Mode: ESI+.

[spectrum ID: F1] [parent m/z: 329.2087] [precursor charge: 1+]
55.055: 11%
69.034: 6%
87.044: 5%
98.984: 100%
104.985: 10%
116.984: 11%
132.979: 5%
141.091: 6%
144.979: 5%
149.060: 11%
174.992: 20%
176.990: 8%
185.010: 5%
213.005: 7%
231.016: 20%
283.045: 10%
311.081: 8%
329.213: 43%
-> By mass alone: 141.091 C8H13O2+, 87.044 C4H7O2+, 69.034 C4H5O+, 55.055 C4H7+. No formula scored well. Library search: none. The spectrum may be mixed. It comes off at 765 s. Energy setting: 32.

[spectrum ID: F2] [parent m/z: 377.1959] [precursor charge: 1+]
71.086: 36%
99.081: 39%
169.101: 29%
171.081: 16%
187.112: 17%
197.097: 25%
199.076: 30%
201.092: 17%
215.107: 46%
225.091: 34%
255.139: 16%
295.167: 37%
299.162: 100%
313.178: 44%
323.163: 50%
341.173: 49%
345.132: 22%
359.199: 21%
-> Likely formula C21H28O6 ([M+H]+, ion C21H29O6+). It comes off at 764 s. Energy setting: 32.

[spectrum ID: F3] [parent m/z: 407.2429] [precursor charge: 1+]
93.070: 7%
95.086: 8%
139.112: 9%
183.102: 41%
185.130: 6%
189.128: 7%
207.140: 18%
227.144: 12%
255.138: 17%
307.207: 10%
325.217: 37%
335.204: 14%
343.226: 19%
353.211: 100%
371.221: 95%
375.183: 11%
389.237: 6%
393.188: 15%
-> Likely formula C23H34O6 ([M+H]+, ion C23H35O6+). It comes off at 765 s. Energy setting: 32.
Peak assignments: 93.070: C7H9+ | 95.086: C7H11+ | 139.112: C9H15O+ | 183.102: C10H15O3+ | 189.128: C13H17O+ | 227.144: C16H19O+ | 325.217: C22H29O2+ | 343.226: C22H31O3+ | 353.211: C23H29O3+ | 371.221: C23H31O4+

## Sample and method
Organism or sample type: Homo sapiens
Acquired on: Thermo Q Exactive HF-X Orbitrap
This injection: clinical group: low semen quality; material: seminal plasma; birth outcome: Live birth; chromatography: Reversed phase; Acquity UPLC HSS T3 C18 (100 x 2.1mm, 1.8um); seminal quality: LSQ
Title: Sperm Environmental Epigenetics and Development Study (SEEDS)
